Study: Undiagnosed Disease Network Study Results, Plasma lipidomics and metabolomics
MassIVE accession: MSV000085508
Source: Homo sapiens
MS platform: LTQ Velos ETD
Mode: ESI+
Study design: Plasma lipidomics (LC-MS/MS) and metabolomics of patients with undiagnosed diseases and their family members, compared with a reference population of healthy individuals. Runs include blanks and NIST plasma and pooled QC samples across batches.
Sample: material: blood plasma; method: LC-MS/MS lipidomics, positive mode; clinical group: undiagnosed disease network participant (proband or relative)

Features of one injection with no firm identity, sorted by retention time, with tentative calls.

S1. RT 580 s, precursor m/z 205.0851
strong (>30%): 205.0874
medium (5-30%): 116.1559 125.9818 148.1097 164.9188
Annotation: Ion formula probably C12H13O3+. This scan alone may not settle the call.

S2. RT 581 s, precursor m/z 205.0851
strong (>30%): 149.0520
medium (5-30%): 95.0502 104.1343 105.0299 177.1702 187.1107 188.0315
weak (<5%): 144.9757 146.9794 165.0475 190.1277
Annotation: Ion formula probably C12H13O3+. This scan alone may not settle the call. Some main peaks are unassigned, so the spectrum may be mixed.

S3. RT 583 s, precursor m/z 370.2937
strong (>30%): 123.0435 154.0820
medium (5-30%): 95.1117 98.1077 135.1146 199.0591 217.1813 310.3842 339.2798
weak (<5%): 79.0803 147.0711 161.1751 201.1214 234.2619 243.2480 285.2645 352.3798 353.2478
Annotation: Ion formula probably C21H40NO4+.
Fragment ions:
  123.0435 C7H7O2+

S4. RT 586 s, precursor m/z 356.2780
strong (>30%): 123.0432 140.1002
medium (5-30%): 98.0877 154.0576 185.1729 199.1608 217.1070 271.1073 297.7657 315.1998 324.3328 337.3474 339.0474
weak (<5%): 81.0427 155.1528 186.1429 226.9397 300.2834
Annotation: Ion formula probably C20H38NO4+.

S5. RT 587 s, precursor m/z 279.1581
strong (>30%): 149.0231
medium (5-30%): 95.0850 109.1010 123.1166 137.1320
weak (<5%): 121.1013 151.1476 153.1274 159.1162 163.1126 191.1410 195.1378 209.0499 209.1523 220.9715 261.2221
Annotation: [M+H]+ of C16H22O4; a weak lead is Dibutyl phthalate, CCCCOC(=O)c1ccccc1C(=O)OCCCC or something close to it.
Fragment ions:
  149.0231 C8H5O3+
  137.1320 C10H17+
  123.1166 C9H15+
  109.1010 C8H13+
  95.0850 C7H11+
Chance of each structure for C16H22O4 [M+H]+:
  Dibutyl phthalate, CCCCOC(=O)c1ccccc1C(=O)OCCCC, p=0.50
  Diisobutyl phthalate, CC(C)COC(=O)c1ccccc1C(=O)OCC(C)C, p=0.07
  MEHP, CCCCC(CC)COC(=O)c1ccccc1C(=O)O, p=0.05
  not listed, p=0.38

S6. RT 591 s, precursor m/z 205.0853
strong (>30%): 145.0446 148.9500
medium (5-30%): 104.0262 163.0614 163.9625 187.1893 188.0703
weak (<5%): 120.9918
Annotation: Ion formula probably C12H13O3+. This scan alone may not settle the call. Some main peaks are unassigned, so the spectrum may be mixed.

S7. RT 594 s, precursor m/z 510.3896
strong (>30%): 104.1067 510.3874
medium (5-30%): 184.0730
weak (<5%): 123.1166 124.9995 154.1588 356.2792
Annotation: Probably LPC O-18:0, C26H56NO6P, as [M+H]+.
Fragment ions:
  510.3874 precursor
  184.0730 C5H15NO4P+
  104.1067 C5H14NO+

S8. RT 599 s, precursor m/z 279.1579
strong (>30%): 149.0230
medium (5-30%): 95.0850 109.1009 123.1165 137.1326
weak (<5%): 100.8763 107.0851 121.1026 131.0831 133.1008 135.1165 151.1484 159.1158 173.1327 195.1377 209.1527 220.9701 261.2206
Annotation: C16H23O4+; most likely C16H22O4 as [M+H]+. No structure assigned.
Fragment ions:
  149.0230 C8H5O3+
  137.1326 C10H17+
  123.1165 C9H15+
  109.1009 C8H13+
  95.0850 C7H11+
Chance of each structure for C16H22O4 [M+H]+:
  Dibutyl phthalate, CCCCOC(=O)c1ccccc1C(=O)OCCCC, p=0.30
  Diisobutyl phthalate, CC(C)COC(=O)c1ccccc1C(=O)OCC(C)C, p=0.07
  MEHP, CCCCC(CC)COC(=O)c1ccccc1C(=O)O, p=0.05
  not listed, p=0.58

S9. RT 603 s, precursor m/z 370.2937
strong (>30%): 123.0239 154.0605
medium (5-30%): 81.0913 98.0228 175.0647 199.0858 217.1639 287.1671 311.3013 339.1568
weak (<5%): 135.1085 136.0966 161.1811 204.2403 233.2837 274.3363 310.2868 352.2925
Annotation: Ion formula probably C21H40NO4+. This scan alone may not settle the call.

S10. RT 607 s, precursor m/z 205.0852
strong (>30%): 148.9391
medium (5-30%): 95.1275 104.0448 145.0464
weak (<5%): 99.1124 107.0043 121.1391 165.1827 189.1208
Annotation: Ion formula probably C12H13O3+. This scan alone may not settle the call. Some main peaks are unassigned, so the spectrum may be mixed.

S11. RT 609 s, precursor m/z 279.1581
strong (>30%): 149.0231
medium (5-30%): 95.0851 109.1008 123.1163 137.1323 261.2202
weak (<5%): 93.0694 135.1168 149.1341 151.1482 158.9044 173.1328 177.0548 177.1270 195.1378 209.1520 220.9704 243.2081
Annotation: C16H23O4+; most likely C16H22O4 as [M+H]+. No structure assigned. Class: Benzene and substituted derivatives.
Fragment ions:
  151.1482 C11H19+
  149.0231 C8H5O3+
  137.1323 C10H17+
  123.1163 C9H15+
  109.1008 C8H13+
  95.0851 C7H11+
Chance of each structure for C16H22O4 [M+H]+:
  Dibutyl phthalate, CCCCOC(=O)c1ccccc1C(=O)OCCCC, p=0.30
  Diisobutyl phthalate, CC(C)COC(=O)c1ccccc1C(=O)OCC(C)C, p=0.07
  MEHP, CCCCC(CC)COC(=O)c1ccccc1C(=O)O, p=0.05
  not listed, p=0.58

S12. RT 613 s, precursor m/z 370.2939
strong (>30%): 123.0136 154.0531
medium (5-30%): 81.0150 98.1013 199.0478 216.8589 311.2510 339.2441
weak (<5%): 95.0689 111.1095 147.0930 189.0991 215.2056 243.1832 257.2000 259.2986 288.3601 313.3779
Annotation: Ion formula probably C21H40NO4+. This scan alone may not settle the call. Some main peaks are unassigned, so the spectrum may be mixed.

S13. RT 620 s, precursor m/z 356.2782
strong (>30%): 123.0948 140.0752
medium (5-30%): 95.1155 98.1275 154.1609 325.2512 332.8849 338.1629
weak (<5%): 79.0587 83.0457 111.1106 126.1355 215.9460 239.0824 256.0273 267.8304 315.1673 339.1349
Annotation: Ion formula probably C20H38NO4+. This scan alone may not settle the call. Some main peaks are unassigned, so the spectrum may be mixed.

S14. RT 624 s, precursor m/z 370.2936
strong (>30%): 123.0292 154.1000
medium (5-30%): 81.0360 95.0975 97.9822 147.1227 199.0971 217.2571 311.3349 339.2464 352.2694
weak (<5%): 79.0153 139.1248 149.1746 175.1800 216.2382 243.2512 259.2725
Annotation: Ion formula probably C21H40NO4+. This scan alone may not settle the call.

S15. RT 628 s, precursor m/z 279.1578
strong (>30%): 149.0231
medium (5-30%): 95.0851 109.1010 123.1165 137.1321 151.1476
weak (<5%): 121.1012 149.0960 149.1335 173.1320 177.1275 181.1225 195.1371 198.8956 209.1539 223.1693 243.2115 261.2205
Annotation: C16H23O4+; most likely C16H22O4 as [M+H]+. No structure assigned.
Fragment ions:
  151.1476 C11H19+
  149.0231 C8H5O3+
  137.1321 C10H17+
  123.1165 C9H15+
  109.1010 C8H13+
  95.0851 C7H11+
Chance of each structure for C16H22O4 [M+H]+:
  Dibutyl phthalate, CCCCOC(=O)c1ccccc1C(=O)OCCCC, p=0.30
  Diisobutyl phthalate, CC(C)COC(=O)c1ccccc1C(=O)OCC(C)C, p=0.07
  MEHP, CCCCC(CC)COC(=O)c1ccccc1C(=O)O, p=0.05
  not listed, p=0.58

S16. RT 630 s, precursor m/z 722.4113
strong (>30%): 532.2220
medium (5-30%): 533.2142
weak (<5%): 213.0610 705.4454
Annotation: [M+Na]+ of C42H57N3O6; best candidate, uncertain: Antioxidant TH-1790, Cc1cc(C(C)(C)C)c(O)c(C)c1Cn1c(=O)n(Cc2c(C)cc(C(C)(C)C)c(O)c2C)c(=O)n(Cc2c(C)cc(C(C)(C)C)c(O)c2C)c1=O. This scan alone may not settle the call.
Chance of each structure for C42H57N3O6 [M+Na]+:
  Antioxidant TH-1790, Cc1cc(C(C)(C)C)c(O)c(C)c1Cn1c(=O)n(Cc2c(C)cc(C(C)(C)C)c(O)c2C)c(=O)n(Cc2c(C)cc(C(C)(C)C)c(O)c2C)c1=O, p=0.53
  CCc1cc(Cn2c(=O)n(Cc3cc(CC)c(O)c(C(C)(C)C)c3)c(=O)n(Cc3cc(CC)c(O)c(C(C)(C)C)c3)c2=O)cc(C(C)(C)C)c1O, p=0.03
  CC(C)c1cc(Cn2c(=O)n(Cc3cc(C(C)C)c(O)c(C(C)C)c3)c(=O)n(Cc3cc(C(C)C)c(O)c(C(C)C)c3)c2=O)cc(C(C)C)c1O, p=0.03
  not listed, p=0.41

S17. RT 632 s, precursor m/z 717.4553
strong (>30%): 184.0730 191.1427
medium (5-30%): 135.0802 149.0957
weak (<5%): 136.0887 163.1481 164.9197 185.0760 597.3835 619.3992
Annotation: Low-mass fragments fit 149.0957 C10H13O+, 135.0802 C9H11O+. Ranked ion formulas (unconfirmed): C33H71N2O10P2+ 0.12.

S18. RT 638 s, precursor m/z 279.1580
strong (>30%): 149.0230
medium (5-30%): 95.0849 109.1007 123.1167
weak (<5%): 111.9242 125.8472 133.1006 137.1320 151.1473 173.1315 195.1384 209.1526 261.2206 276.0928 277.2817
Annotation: [M+H]+ of C16H22O4; a weak lead is Dibutyl phthalate, CCCCOC(=O)c1ccccc1C(=O)OCCCC or something close to it. Class: Benzene and substituted derivatives.
Fragment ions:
  149.0230 C8H5O3+
  137.1320 C10H17+
  123.1167 C9H15+
  109.1007 C8H13+
  95.0849 C7H11+
Chance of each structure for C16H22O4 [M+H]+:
  Dibutyl phthalate, CCCCOC(=O)c1ccccc1C(=O)OCCCC, p=0.51
  Diisobutyl phthalate, CC(C)COC(=O)c1ccccc1C(=O)OCC(C)C, p=0.07
  MEHP, CCCCC(CC)COC(=O)c1ccccc1C(=O)O, p=0.05
  not listed, p=0.37

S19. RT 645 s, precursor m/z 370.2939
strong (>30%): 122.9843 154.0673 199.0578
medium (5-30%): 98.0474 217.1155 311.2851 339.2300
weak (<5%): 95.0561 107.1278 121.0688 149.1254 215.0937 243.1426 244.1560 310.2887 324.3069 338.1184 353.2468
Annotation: Ion formula probably C21H40NO4+. This scan alone may not settle the call. Some main peaks are unassigned, so the spectrum may be mixed.

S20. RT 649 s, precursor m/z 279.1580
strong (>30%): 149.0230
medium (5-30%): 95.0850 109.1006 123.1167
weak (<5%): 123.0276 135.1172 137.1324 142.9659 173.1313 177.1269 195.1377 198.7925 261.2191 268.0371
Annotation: [M+H]+ of C16H22O4; a weak lead is Dibutyl phthalate, CCCCOC(=O)c1ccccc1C(=O)OCCCC or something close to it.
Fragment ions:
  149.0230 C8H5O3+
  123.1167 C9H15+
  109.1006 C8H13+
  95.0850 C7H11+
Chance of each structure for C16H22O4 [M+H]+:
  Dibutyl phthalate, CCCCOC(=O)c1ccccc1C(=O)OCCCC, p=0.51
  Diisobutyl phthalate, CC(C)COC(=O)c1ccccc1C(=O)OCC(C)C, p=0.07
  MEHP, CCCCC(CC)COC(=O)c1ccccc1C(=O)O, p=0.05
  not listed, p=0.37

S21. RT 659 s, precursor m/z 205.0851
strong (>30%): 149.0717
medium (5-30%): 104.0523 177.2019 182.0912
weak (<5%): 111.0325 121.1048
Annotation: Ion formula probably C12H13O3+. This scan alone may not settle the call. Some main peaks are unassigned, so the spectrum may be mixed.

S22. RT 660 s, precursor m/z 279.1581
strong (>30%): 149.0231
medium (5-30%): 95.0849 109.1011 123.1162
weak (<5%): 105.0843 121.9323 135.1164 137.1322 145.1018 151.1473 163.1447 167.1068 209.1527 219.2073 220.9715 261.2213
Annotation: [M+H]+ of C16H22O4; a weak lead is Dibutyl phthalate, CCCCOC(=O)c1ccccc1C(=O)OCCCC or something close to it.
Fragment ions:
  209.1527 C13H21O2+ (C3H2O2 lost)
  149.0231 C8H5O3+
  137.1322 C10H17+
  123.1162 C9H15+
  109.1011 C8H13+
  95.0849 C7H11+
Chance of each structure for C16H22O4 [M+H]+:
  Dibutyl phthalate, CCCCOC(=O)c1ccccc1C(=O)OCCCC, p=0.50
  Diisobutyl phthalate, CC(C)COC(=O)c1ccccc1C(=O)OCC(C)C, p=0.07
  MEHP, CCCCC(CC)COC(=O)c1ccccc1C(=O)O, p=0.05
  not listed, p=0.38

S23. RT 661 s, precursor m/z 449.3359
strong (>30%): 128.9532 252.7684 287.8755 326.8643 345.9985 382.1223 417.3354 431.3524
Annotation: Ion formula probably C26H45N2O4+. This scan alone may not settle the call.

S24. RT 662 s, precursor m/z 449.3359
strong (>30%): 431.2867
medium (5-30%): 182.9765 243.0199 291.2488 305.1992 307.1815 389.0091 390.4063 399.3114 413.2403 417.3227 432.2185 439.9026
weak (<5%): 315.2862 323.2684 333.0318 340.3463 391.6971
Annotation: Ion formula probably C26H45N2O4+. This scan alone may not settle the call. Some main peaks are unassigned, so the spectrum may be mixed.

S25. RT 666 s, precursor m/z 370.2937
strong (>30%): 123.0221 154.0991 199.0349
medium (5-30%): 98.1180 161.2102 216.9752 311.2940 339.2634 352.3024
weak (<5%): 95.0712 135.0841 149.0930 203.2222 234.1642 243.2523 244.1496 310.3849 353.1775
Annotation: Ion formula probably C21H40NO4+.
